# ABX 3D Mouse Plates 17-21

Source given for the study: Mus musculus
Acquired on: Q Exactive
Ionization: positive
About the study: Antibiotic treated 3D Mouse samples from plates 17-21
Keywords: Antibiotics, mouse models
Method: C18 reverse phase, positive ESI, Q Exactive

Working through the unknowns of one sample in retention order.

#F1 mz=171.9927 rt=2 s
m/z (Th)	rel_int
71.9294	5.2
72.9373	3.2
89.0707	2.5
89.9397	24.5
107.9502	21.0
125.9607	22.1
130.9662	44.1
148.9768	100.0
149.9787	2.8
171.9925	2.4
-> Reads as inorganic or metal-containing ion. Estimated probability 0.80.

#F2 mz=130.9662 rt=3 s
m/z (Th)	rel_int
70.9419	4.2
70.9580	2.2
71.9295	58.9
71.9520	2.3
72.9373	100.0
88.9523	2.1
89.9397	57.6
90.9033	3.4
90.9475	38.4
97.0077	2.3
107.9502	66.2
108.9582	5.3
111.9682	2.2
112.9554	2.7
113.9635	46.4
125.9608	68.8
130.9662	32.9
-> Reads as inorganic or metal-containing ion. Estimated probability 0.80.

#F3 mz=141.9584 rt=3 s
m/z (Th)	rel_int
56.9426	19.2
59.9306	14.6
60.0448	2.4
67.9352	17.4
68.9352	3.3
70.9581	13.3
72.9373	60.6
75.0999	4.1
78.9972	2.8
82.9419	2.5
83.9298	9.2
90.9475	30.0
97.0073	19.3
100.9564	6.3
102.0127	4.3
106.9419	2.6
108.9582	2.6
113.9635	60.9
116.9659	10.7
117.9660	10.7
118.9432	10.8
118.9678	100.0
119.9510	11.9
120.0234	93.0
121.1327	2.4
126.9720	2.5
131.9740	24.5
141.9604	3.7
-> Reads as inorganic or metal-containing ion. Estimated probability 0.80.

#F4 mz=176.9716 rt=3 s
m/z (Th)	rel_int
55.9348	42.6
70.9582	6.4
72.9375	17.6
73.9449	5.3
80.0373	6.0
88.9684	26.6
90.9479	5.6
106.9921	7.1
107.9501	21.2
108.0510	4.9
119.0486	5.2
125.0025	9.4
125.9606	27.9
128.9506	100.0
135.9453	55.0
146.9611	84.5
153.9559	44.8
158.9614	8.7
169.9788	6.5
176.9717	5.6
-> Reads as inorganic or metal-containing ion. Estimated probability 0.80.

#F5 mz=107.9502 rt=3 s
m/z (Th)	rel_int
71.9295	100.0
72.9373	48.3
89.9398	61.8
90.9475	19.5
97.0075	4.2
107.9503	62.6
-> Reads as inorganic or metal-containing ion. Estimated probability 0.80.

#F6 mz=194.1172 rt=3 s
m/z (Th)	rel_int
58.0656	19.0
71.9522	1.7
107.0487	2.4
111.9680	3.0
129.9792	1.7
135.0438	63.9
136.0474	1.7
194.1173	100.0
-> [M]+ of C11H16NO2; best candidate, uncertain: (4-carboxyphenyl)methyl-trimethylazanium, C[N+](C)(C)Cc1ccc(C(=O)O)cc1. Estimated probability 0.58.
Peak formulas, by exact mass: 58.0656 = C3H8N+; 135.0438 = C8H7O2+ loss of C3H9N; 194.1173 = C11H16NO2+ precursor
Possible structures for C11H16NO2 [M]+ (probability): (4-carboxyphenyl)methyl-trimethylazanium, C[N+](C)(C)Cc1ccc(C(=O)O)cc1 (0.58); (3-carboxyphenyl)methyl-trimethylazanium, C[N+](C)(C)Cc1cccc(C(=O)O)c1 (0.06); none of these (0.36)

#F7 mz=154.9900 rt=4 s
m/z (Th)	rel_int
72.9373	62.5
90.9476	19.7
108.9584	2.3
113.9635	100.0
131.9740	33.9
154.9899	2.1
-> Reads as inorganic or metal-containing ion. Estimated probability 0.80.

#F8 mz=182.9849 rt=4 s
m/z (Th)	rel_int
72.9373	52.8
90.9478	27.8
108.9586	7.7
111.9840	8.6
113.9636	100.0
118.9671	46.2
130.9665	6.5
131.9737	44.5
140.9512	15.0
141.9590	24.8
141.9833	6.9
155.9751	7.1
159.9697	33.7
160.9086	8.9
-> Reads as inorganic or metal-containing ion. Estimated probability 0.80.

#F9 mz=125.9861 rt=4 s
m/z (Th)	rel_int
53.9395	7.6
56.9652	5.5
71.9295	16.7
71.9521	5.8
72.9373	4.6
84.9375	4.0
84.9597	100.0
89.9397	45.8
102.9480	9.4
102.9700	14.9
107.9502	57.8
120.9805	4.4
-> Reads as inorganic or metal-containing ion. Estimated probability 0.80.

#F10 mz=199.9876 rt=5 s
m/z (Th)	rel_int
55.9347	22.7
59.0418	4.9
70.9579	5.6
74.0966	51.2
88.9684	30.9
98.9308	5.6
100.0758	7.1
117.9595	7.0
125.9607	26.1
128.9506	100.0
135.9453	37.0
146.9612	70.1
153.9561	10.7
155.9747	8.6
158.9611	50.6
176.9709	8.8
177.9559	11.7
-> Reads as inorganic or metal-containing ion. Estimated probability 0.80.

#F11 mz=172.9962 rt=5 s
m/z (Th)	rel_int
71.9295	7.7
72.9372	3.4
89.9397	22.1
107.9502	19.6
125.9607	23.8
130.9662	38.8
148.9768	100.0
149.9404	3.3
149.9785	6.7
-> Reads as inorganic or metal-containing ion. Estimated probability 0.80.

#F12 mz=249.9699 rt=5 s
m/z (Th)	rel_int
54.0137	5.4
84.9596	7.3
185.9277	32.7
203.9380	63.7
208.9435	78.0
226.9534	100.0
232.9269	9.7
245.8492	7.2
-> Reads as inorganic or metal-containing ion. Estimated probability 0.80.

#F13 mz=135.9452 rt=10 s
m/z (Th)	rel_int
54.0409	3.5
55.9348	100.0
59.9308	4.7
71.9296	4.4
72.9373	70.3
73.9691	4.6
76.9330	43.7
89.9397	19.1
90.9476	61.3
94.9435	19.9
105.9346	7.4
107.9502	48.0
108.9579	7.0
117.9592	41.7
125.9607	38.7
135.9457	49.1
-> Reads as inorganic or metal-containing ion. Estimated probability 0.80.

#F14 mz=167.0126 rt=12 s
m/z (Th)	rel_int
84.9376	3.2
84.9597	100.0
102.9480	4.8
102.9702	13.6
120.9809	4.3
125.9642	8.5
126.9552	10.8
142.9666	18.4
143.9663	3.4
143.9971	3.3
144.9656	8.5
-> Reads as inorganic or metal-containing ion. Estimated probability 0.80.

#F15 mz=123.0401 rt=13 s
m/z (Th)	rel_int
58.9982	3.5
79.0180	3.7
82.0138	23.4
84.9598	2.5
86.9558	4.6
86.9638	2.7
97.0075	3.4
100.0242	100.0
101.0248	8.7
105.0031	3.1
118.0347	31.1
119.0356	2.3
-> Probably not a sample metabolite as such: magnesium adduct ion, MgC4H7N2O+. Estimated probability 0.89.

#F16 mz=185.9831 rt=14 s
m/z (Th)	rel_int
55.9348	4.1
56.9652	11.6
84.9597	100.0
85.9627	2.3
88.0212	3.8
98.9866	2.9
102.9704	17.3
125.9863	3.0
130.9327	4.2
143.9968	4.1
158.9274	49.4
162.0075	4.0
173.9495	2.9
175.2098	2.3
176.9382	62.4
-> Reads as inorganic or metal-containing ion. Estimated probability 0.80.
